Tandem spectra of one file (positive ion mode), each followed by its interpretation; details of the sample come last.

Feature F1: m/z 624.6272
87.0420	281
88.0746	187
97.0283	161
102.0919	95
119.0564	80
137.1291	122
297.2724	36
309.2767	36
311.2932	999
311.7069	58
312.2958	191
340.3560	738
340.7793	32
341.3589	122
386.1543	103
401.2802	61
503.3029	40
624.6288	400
Tentatively 2-[2-hydroxyethyl(octadecyl)amino]ethyl octadecanoate, CCCCCCCCCCCCCCCCCCN(CCO)CCOC(=O)CCCCCCCCCCCCCCCCC or a related isomer (C40H81NO3, [M+H]+). Likely class: Fatty Acyls. Estimated probability 0.67. Observed at 18.9 min.
Fragment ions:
- m/z 88.0746 C4H10NO+
- m/z 97.0283 C5H5O2+
- m/z 102.0919 C5H12NO+
- m/z 311.2932 C20H39O2+
- m/z 340.3560 C22H46NO+
- m/z 624.6288 C40H82NO3+ (precursor)
Possible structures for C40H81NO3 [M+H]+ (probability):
- 0.67 2-[2-hydroxyethyl(octadecyl)amino]ethyl octadecanoate, CCCCCCCCCCCCCCCCCCN(CCO)CCOC(=O)CCCCCCCCCCCCCCCCC
- 0.33 not listed

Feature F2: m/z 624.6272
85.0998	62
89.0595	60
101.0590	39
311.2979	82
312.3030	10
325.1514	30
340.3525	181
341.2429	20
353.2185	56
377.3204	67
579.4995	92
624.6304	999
Ion formula C40H82NO3+; adduct and structure open. This scan alone may not settle the call. Observed at 18.9 min.

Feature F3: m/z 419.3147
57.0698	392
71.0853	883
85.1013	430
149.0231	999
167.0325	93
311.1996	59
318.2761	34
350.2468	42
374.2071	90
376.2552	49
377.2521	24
Ranked ion formulas (unconfirmed): C26H43O4+, score 0.70. Top candidate: [M+H]+ of C26H42O4. Assuming C26H43O4+: main product ions: 149.0231 C8H5O3+, 85.1013 C6H13+, 71.0853 C5H11+, 57.0698 C4H9+. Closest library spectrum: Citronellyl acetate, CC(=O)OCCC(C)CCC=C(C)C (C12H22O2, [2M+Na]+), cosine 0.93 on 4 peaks; too weak to name it. Observed at 18.9 min.

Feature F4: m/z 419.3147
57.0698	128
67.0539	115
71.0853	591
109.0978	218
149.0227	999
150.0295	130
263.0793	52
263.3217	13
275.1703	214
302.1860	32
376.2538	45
Ranked ion formulas (unconfirmed): C26H43O4+, score 0.52. Top candidate: [M+H]+ of C26H42O4. Assuming C26H43O4+: main product ions: 149.0227 C8H5O3+, 71.0853 C5H11+, 67.0539 C5H7+, 57.0698 C4H9+. Observed at 18.9 min.

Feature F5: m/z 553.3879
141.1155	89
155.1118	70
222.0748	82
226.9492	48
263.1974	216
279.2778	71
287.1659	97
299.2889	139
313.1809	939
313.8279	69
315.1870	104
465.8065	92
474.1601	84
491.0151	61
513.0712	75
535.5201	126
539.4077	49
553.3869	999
Ion formula probably C30H58NaO5S+. This scan alone may not settle the call. Estimated probability 0.69. Observed at 18.9 min.
Fragment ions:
- m/z 263.1974 C15H28NaO2+
- m/z 553.3869 C30H58NaO5S+ (precursor)
Possible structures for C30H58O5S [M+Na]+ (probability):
- 0.24 Didodecyl 3,3'-sulphinylbispropionate, CCCCCCCCCCCCOC(=O)CC[S+]([O-])CCC(=O)OCCCCCCCCCCCC
- 0.76 not listed

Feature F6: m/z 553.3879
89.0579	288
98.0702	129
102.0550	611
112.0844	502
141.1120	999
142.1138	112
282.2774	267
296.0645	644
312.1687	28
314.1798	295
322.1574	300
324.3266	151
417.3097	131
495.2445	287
Ion formula probably C30H58NaO5S+. This scan alone may not settle the call. Observed at 18.9 min.

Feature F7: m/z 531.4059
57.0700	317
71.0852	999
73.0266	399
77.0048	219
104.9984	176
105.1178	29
Ion formula C30H59O5S+; adduct and structure open. This scan alone may not settle the call. Estimated probability 0.93. Observed at 18.8 min.
Fragment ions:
- m/z 57.0700 C4H9+
- m/z 71.0852 C5H11+
- m/z 77.0048 C2H5OS+

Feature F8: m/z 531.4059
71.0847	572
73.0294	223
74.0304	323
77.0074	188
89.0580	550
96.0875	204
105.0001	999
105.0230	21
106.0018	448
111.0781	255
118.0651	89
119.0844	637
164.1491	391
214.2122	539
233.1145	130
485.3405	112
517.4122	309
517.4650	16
[M+H]+ of C30H58O5S; probably Didodecyl 3,3'-sulphinylbispropionate, CCCCCCCCCCCCOC(=O)CC[S+]([O-])CCC(=O)OCCCCCCCCCCCC or a near isomer. Much of the strong signal is not assigned to this ion. Observed at 18.9 min.

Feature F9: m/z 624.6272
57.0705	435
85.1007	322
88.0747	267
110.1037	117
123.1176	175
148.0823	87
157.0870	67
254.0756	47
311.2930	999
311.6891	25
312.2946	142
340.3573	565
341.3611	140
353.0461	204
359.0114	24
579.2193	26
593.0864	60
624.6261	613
Tentatively 2-[2-hydroxyethyl(octadecyl)amino]ethyl octadecanoate, CCCCCCCCCCCCCCCCCCN(CCO)CCOC(=O)CCCCCCCCCCCCCCCCC or a related isomer (C40H81NO3, [M+H]+). Likely class: Fatty Acyls. Estimated probability 0.66. Observed at 18.9 min.
Fragment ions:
- m/z 57.0705 C4H9+
- m/z 85.1007 C6H13+
- m/z 88.0747 C4H10NO+
- m/z 123.1176 C9H15+
- m/z 311.2930 C20H39O2+
- m/z 340.3573 C22H46NO+
- m/z 624.6261 C40H82NO3+ (precursor)
Possible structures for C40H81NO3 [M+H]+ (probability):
- 0.66 2-[2-hydroxyethyl(octadecyl)amino]ethyl octadecanoate, CCCCCCCCCCCCCCCCCCN(CCO)CCOC(=O)CCCCCCCCCCCCCCCCC
- 0.34 not listed

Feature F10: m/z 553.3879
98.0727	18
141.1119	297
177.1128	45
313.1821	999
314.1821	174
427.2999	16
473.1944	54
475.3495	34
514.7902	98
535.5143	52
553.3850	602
Ion formula probably C30H58NaO5S+. This scan alone may not settle the call. Estimated probability 0.69. Observed at 18.9 min.
Possible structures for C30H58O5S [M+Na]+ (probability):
- 0.24 Didodecyl 3,3'-sulphinylbispropionate, CCCCCCCCCCCCOC(=O)CC[S+]([O-])CCC(=O)OCCCCCCCCCCCC
- 0.76 not listed

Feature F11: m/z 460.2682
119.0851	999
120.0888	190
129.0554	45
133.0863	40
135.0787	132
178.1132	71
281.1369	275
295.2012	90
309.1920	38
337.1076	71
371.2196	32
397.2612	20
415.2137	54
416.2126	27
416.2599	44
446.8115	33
Ion formula C26H38NO6+; adduct and structure open. This scan alone may not settle the call. Estimated probability 0.91. Observed at 18.9 min.
Fragment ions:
- m/z 119.0851 C9H11+
- m/z 129.0554 C6H9O3+
- m/z 281.1369 C15H21O5+ (C11H17NO lost)

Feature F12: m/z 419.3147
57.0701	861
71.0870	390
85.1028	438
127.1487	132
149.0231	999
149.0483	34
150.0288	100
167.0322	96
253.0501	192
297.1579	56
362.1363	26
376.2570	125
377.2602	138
Tentatively Diisononyl phthalate, CC(C)CCCCCCOC(=O)c1ccccc1C(=O)OCCCCCCC(C)C or a related isomer (C26H42O4, [M+H]+). Likely class: Benzene and substituted derivatives. This scan alone may not settle the call. Estimated probability 0.57. Observed at 18.9 min.
Fragment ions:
- m/z 57.0701 C4H9+
- m/z 127.1487 C9H19+
- m/z 149.0231 C8H5O3+

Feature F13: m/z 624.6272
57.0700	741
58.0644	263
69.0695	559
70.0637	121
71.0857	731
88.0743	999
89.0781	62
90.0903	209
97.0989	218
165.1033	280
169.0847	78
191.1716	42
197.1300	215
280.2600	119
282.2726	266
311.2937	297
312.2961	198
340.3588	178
Ion formula probably C40H82NO3+. This scan alone may not settle the call. Estimated probability 0.87. Observed at 18.9 min.
Fragment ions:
- m/z 57.0700 C4H9+
- m/z 69.0695 C5H9+
- m/z 71.0857 C5H11+
- m/z 311.2937 C20H39O2+
- m/z 340.3588 C22H46NO+

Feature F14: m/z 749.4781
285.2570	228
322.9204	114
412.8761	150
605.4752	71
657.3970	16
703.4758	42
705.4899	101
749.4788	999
Precursor loses CO2 to 705.4899, CH2O2 to 703.4758. Observed at 18.9 min.

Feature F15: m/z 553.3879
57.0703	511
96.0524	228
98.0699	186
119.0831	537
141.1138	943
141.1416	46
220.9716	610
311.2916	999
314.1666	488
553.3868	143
Ion formula probably C30H58NaO5S+. This scan alone may not settle the call. Observed at 18.9 min.

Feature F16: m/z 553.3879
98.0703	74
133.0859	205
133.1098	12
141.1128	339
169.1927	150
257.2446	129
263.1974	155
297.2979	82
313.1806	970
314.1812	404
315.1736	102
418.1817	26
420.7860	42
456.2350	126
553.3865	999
Ion formula probably C30H58NaO5S+. Estimated probability 0.71. Observed at 18.9 min.
Fragment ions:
- m/z 263.1974 C15H28NaO2+
- m/z 313.1806 C15H30NaO3S+
- m/z 553.3865 C30H58NaO5S+ (precursor)
Possible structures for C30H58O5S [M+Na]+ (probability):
- 0.37 Didodecyl 3,3'-sulphinylbispropionate, CCCCCCCCCCCCOC(=O)CC[S+]([O-])CCC(=O)OCCCCCCCCCCCC
- 0.63 not listed

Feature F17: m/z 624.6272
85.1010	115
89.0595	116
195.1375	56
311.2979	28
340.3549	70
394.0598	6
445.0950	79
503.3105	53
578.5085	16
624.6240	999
Tentatively 2-[2-hydroxyethyl(octadecyl)amino]ethyl octadecanoate, CCCCCCCCCCCCCCCCCCN(CCO)CCOC(=O)CCCCCCCCCCCCCCCCC or a related isomer (C40H81NO3, [M+H]+). Likely class: Fatty Acyls. This scan alone may not settle the call. Estimated probability 0.65. Observed at 18.9 min.
Fragment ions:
- m/z 85.1010 C6H13+
- m/z 195.1375 C12H19O2+
- m/z 340.3549 C22H46NO+
- m/z 624.6240 C40H82NO3+ (precursor)
Possible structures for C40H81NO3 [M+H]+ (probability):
- 0.65 2-[2-hydroxyethyl(octadecyl)amino]ethyl octadecanoate, CCCCCCCCCCCCCCCCCCN(CCO)CCOC(=O)CCCCCCCCCCCCCCCCC
- 0.35 not listed

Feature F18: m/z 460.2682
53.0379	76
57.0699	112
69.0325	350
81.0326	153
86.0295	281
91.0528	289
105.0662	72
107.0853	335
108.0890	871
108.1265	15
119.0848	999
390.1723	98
Ion formula C26H38NO6+; adduct and structure open. This scan alone may not settle the call. Estimated probability 0.94. Observed at 18.9 min.
Fragment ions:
- m/z 53.0379 C4H5+
- m/z 57.0699 C4H9+
- m/z 69.0325 C4H5O+
- m/z 81.0326 C5H5O+
- m/z 107.0853 C8H11+
- m/z 119.0848 C9H11+

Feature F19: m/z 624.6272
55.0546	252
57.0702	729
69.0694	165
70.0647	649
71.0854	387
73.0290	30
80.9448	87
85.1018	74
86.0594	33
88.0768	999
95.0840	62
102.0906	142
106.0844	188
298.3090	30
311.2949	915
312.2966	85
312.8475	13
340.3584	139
Ion formula C40H82NO3+; adduct and structure open. Likely class: Fatty Acyls. Estimated probability 0.99. Observed at 18.9 min.
Fragment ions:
- m/z 55.0546 C4H7+
- m/z 57.0702 C4H9+
- m/z 69.0694 C5H9+
- m/z 70.0647 C4H8N+
- m/z 71.0854 C5H11+
- m/z 85.1018 C6H13+
- m/z 102.0906 C5H12NO+
- m/z 311.2949 C20H39O2+
- m/z 340.3584 C22H46NO+
Possible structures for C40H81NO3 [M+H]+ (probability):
- 0.48 2-[2-hydroxyethyl(octadecyl)amino]ethyl octadecanoate, CCCCCCCCCCCCCCCCCCN(CCO)CCOC(=O)CCCCCCCCCCCCCCCCC
- 0.52 not listed

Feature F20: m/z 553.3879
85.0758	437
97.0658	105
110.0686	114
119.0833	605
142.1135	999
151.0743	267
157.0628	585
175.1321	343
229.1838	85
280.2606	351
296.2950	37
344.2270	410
Ion formula probably C30H58NaO5S+. This scan alone may not settle the call. Much of the strong signal is not assigned to this ion. Observed at 18.9 min.

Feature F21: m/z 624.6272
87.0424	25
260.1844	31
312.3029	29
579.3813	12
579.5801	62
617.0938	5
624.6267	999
Ion formula C40H82NO3+; adduct and structure open. This scan alone may not settle the call. Observed at 18.9 min.

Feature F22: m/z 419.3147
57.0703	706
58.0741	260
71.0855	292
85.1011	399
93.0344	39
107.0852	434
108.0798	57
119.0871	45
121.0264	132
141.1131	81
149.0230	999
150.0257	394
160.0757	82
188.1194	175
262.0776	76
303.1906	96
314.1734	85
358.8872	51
Low-mass fragments fit 107.0852 C8H11+, 85.1011 C6H13+, 71.0855 C5H11+, 57.0703 C4H9+. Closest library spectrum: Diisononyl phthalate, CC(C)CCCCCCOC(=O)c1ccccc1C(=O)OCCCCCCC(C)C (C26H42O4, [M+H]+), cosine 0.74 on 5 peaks; too weak to name it. Observed at 18.9 min.

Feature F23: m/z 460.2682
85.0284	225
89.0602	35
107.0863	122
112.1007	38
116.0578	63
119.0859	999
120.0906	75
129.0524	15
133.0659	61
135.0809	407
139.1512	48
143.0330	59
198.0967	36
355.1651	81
Ion formula C26H38NO6+; adduct and structure open. This scan alone may not settle the call. Estimated probability 0.91. Observed at 18.9 min.
Fragment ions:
- m/z 85.0284 C4H5O2+
- m/z 107.0863 C8H11+
- m/z 119.0859 C9H11+
- m/z 135.0809 C9H11O+
- m/z 143.0330 C6H7O4+

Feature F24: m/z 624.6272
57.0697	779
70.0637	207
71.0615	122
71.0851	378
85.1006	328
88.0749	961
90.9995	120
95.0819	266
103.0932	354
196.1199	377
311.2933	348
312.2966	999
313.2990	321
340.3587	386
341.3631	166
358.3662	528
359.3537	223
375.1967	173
Ion formula C40H82NO3+; adduct and structure open. Likely class: Fatty Acyls. Estimated probability 0.99. Observed at 18.9 min.
Fragment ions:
- m/z 57.0697 C4H9+
- m/z 71.0851 C5H11+
- m/z 85.1006 C6H13+
- m/z 88.0749 C4H10NO+
- m/z 311.2933 C20H39O2+
- m/z 340.3587 C22H46NO+
- m/z 358.3662 C22H48NO2+
- m/z 359.3537 C22H47O3+
Possible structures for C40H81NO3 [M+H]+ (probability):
- 0.48 2-[2-hydroxyethyl(octadecyl)amino]ethyl octadecanoate, CCCCCCCCCCCCCCCCCCN(CCO)CCOC(=O)CCCCCCCCCCCCCCCCC
- 0.52 not listed

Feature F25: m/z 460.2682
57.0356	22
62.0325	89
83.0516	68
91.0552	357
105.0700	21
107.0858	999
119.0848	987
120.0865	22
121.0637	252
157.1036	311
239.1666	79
Ion formula C26H38NO6+; adduct and structure open. This scan alone may not settle the call. Estimated probability 0.91. Observed at 18.9 min.
Fragment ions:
- m/z 107.0858 C8H11+
- m/z 119.0848 C9H11+
- m/z 121.0637 C8H9O+

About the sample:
Species: Tolypocladium inflatum
Acquired on: 6545 Q-TOF LC/MS
Preparation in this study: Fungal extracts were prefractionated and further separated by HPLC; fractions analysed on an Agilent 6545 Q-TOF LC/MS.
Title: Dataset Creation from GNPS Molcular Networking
